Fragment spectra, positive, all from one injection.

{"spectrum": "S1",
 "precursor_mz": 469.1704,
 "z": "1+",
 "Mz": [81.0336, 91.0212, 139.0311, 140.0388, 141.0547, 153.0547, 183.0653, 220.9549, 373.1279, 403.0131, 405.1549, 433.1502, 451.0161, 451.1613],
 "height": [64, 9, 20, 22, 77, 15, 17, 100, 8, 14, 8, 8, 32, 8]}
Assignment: Tentative composition C22H29O11+. Retention 13.2 min.

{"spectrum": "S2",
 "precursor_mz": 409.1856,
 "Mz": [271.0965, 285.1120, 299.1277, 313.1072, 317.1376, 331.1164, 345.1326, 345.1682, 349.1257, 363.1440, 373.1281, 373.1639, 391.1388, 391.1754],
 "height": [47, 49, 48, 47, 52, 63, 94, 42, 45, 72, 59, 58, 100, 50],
 "annotation": ["", "", "C18H19O4+", "C18H17O5+", "", "", "C19H21O6+", "", "", "C19H23O7+", "", "C21H25O6+", "", "C21H27O7+"]}
Assignment: C21H29O8+; most likely C21H28O8 as [M+H]+. No structure assigned. Estimated probability 0.89. Retention 13.2 min.

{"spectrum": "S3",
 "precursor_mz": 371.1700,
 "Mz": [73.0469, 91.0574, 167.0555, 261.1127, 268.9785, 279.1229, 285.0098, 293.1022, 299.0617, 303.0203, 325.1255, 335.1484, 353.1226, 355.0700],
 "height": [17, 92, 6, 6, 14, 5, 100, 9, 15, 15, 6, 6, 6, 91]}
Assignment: Likely siloxane background ion. Estimated probability 0.95. Retention 13.2 min.

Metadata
Source given for the study: environmental samples
Study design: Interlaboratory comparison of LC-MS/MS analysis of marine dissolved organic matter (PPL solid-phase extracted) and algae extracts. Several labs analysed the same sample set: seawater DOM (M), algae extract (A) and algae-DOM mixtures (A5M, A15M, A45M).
Method: laboratory 24
Extract: PPL solid-phase extraction
Material: algae extract 5% in marine DOM
Study: DOM LC-MS/MS Interlab Comparison 2020 COMPILED Dataset
Keywords: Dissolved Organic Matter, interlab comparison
